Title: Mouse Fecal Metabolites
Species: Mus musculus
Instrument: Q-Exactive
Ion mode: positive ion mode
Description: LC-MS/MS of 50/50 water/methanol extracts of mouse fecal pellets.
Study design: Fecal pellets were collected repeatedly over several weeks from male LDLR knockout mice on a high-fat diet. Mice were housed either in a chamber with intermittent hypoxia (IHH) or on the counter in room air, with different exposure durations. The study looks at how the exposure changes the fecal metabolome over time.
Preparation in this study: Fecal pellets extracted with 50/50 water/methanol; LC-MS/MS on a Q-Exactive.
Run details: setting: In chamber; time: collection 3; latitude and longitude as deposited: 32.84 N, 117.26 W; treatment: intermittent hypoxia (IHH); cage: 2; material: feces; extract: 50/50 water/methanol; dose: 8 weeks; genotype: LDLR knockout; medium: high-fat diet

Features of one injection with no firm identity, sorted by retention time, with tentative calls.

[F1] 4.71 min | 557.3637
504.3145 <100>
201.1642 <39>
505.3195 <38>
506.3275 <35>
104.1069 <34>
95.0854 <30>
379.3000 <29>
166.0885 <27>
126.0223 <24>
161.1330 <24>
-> C29H53N2O6S+; most likely C29H49NO6S as [M+NH4]+. No structure assigned. Class: Steroids and steroid derivatives.
Fragment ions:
- 504.3145: C29H46NO4S+ (loss of 2 H2O + NH3)
- 201.1642: C15H21+
- 161.1330: C12H17+
- 126.0223: C2H8NO3S+
- 104.1069: C5H14NO+
- 95.0854: C7H11+

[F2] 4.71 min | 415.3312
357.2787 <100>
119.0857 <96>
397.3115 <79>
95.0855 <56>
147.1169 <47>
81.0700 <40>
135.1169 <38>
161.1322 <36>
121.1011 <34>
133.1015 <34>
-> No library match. No confident formula. Small ions: 161.1322 C12H17+, 147.1169 C11H15+, 135.1169 C10H15+, 133.1015 C10H13+, 121.1011 C9H13+, 119.0857 C9H11+, 95.0855 C7H11+, 81.0700 C6H9+.

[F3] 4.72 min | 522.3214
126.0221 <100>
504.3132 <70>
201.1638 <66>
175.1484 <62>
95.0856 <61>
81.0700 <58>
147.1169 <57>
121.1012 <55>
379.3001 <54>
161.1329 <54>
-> Ion formula probably C29H48NO5S+.
Fragment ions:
- 504.3132: C29H46NO4S+ (loss of H2O)
- 379.3001: C27H39O+
- 201.1638: C15H21+
- 175.1484: C13H19+
- 161.1329: C12H17+
- 147.1169: C11H15+
- 126.0221: C2H8NO3S+
- 121.1012: C9H13+
- 95.0856: C7H11+
- 81.0700: C6H9+

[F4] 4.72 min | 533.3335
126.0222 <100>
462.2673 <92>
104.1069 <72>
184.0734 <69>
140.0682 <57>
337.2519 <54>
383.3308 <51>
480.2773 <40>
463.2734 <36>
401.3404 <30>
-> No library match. No confident formula. Small ions: 104.1069 C5H14NO+.

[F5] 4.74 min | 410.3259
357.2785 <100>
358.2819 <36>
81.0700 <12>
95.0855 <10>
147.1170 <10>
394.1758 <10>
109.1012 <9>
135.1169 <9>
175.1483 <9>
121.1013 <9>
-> [M+NH4]+ of C24H40O4; probably ChenoDeoxyCholic acid, CC(CCC(=O)O)C1CCC2C3C(O)CC4CC(O)CCC4(C)C3CCC12C or a near isomer. Class: Steroids and steroid derivatives.
Ranked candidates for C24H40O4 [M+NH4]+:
- 0.20 Deoxycholic acid, CC(CCC(=O)O)C1CCC2C3CCC4CC(O)CCC4(C)C3CC(O)C12C
- 0.15 Hyodeoxycholic acid, CC(CCC(=O)O)C1CCC2C3CC(O)C4CC(O)CCC4(C)C3CCC12C
- 0.11 ChenoDeoxyCholic acid, CC(CCC(=O)O)C1CCC2C3C(O)CC4CC(O)CCC4(C)C3CCC12C
- 0.07 CC(CCC(=O)O)C1CCC2C3CCC4CC(O)CCC4(C)C3C(O)CC12C
- 0.04 1beta,3alpha-Dihydroxy-5beta-cholan-24-oic Acid, CC(CCC(=O)O)C1CCC2C3CCC4CC(O)CC(O)C4(C)C3CCC12C
- 0.43 not listed
Fragment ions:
- 357.2785: C24H37O2+ (loss of 2 H2O + NH3)
- 175.1483: C13H19+
- 147.1170: C11H15+
- 135.1169: C10H15+
- 121.1013: C9H13+
- 109.1012: C8H13+
- 95.0855: C7H11+
- 81.0700: C6H9+

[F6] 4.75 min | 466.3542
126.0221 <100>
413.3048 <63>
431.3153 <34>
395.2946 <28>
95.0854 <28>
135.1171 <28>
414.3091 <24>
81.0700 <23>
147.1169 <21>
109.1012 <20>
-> C27H48NO5+; most likely C27H44O5 as [M+NH4]+. No structure assigned. Class: Steroids and steroid derivatives.
Ranked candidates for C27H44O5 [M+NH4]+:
- 0.14 CC(=CCCC(C)C1CCC2C3C(O)CC4CC(O)CCC4(C)C3CC(O)C12C)C(=O)O
- 0.07 CC(CCC(O)C(C)C(=O)O)C1CCC2C3C(O)C=C4CC(O)CCC4(C)C3CCC12C
- 0.79 not listed
Fragment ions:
- 431.3153: C27H43O4+ (loss of H2O + NH3)
- 413.3048: C27H41O3+ (loss of 2 H2O + NH3)
- 395.2946: C27H39O2+ (loss of H9NO3)
- 147.1169: C11H15+
- 135.1171: C10H15+
- 109.1012: C8H13+
- 95.0854: C7H11+
- 81.0700: C6H9+

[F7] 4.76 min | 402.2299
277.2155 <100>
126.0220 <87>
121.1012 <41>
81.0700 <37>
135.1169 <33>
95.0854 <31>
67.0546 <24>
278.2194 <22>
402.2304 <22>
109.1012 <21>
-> Tentatively the lipid FA 18:3;O amide of taurine (C20H35NO5S, [M+H]+).
Fragment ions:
- 402.2304: C20H36NO5S+ precursor
- 277.2155: C18H29O2+
- 135.1169: C10H15+
- 126.0220: C2H8NO3S+
- 121.1012: C9H13+
- 109.1012: C8H13+
- 95.0854: C7H11+
- 81.0700: C6H9+
- 67.0546: C5H7+

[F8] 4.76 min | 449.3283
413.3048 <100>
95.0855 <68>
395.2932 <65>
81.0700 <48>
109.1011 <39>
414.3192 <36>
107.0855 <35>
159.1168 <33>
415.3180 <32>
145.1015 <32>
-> Ion formula C27H45O5+; adduct and structure open. This scan alone may not settle the call.
Fragment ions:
- 413.3048: C27H41O3+ (loss of 2 H2O)
- 395.2932: C27H39O2+ (loss of 3 H2O)
- 159.1168: C12H15+
- 145.1015: C11H13+
- 109.1011: C8H13+
- 107.0855: C8H11+
- 95.0855: C7H11+
- 81.0700: C6H9+

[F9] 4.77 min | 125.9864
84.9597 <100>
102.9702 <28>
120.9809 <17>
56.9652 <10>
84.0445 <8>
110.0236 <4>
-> Likely calcium adduct ion: CaC3H4NO2+.

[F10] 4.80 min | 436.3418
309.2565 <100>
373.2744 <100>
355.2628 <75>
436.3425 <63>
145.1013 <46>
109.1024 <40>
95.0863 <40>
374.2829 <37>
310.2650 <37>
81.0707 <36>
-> C26H46NO4+; most likely C26H42O4 as [M+NH4]+. No structure assigned. Class: Steroids and steroid derivatives.
Ranked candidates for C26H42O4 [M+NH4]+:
- 0.13 CCOC(=O)CCC(C)C1CCC2C3CCC4CC(O)CCC4(C)C3CC(=O)C12C (in silico)
- 0.06 COC(=O)CCC(C)C1CCC2C3CCC4CC(OC)CCC4(C)C3CC(=O)C12C
- 0.81 not listed
Fragment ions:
- 436.3425: C26H46NO4+ precursor
- 374.2829: C24H38O3+•
- 373.2744: C24H37O3+ (loss of C2H9NO)
- 355.2628: C24H35O2+ (loss of C2H11NO2)
- 310.2650: C23H34+•
- 309.2565: C23H33+
- 145.1013: C11H13+
- 95.0863: C7H11+
- 81.0707: C6H9+

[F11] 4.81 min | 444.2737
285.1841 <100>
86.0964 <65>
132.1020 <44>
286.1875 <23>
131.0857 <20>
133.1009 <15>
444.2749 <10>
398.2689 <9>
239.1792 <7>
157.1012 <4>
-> C26H38NO5+; most likely C26H37NO5 as [M+H]+. No structure assigned. Class: Prenol lipids.
Ranked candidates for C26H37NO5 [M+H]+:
- 0.10 CCC(C)C(NC(=O)C(C)c1ccc2c(c1)CCC1C(C)(C(=O)O)CCCC21C)C(=O)O (in silico)
- 0.90 not listed
Fragment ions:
- 444.2749: C26H38NO5+ precursor
- 398.2689: C25H36NO3+ (loss of CH2O2)
- 285.1841: C19H25O2+
- 239.1792: C18H23+
- 157.1012: C12H13+
- 133.1009: C10H13+
- 132.1020: C6H14NO2+
- 131.0857: C10H11+
- 86.0964: C5H12N+

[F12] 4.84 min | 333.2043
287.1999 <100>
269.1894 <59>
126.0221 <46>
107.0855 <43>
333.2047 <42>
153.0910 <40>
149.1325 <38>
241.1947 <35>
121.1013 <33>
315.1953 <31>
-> Ion formula probably C20H29O4+.
Fragment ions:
- 333.2047: C20H29O4+ precursor
- 315.1953: C20H27O3+ (loss of H2O)
- 287.1999: C19H27O2+ (loss of CH2O2)
- 269.1894: C19H25O+ (loss of CH2O2 + H2O)
- 241.1947: C18H25+ (loss of C2H4O4)
- 153.0910: C9H13O2+
- 149.1325: C11H17+
- 121.1013: C9H13+
- 107.0855: C8H11+

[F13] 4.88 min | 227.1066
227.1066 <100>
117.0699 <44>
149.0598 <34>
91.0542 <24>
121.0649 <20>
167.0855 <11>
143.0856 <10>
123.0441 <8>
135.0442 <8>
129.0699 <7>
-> [M+H]+ of C15H14O2; best candidate, uncertain: Pinosylvin methyl ether, COc1cc(O)cc(C=Cc2ccccc2)c1. Class: Stilbenes.
Ranked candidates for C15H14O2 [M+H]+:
- 0.65 Pinosylvin methyl ether, COc1cc(O)cc(C=Cc2ccccc2)c1
- 0.04 C=C1C(OC)=CC(=O)C1C=Cc1ccccc1
- 0.03 5-methoxy-2-[(E)-2-phenylethenyl]phenol, COc1ccc(C=Cc2ccccc2)c(O)c1
- 0.28 not listed
Fragment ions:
- 227.1066: C15H15O2+ precursor
- 167.0855: C13H11+ (loss of C2H4O2)
- 149.0598: C9H9O2+ (loss of C6H6)
- 143.0856: C11H11+ (loss of C4H4O2)
- 135.0442: C8H7O2+ (loss of C7H8)
- 129.0699: C10H9+ (loss of C5H6O2)
- 123.0441: C7H7O2+
- 121.0649: C8H9O+
- 117.0699: C9H9+
- 91.0542: C7H7+

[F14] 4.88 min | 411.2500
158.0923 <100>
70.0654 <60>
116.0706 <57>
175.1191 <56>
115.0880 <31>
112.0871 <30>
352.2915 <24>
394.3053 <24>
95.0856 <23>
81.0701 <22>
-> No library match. No confident formula. Small ions: 158.0923 C6H12N3O2+, 116.0706 C5H10NO2+, 95.0856 C7H11+, 81.0701 C6H9+, 70.0654 C4H8N+.

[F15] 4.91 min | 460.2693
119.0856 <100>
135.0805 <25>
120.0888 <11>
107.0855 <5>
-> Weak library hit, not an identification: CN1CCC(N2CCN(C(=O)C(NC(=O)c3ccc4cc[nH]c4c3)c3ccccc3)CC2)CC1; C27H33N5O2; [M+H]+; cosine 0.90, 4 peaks. No confident formula. Small ions: 119.0856 C9H11+.
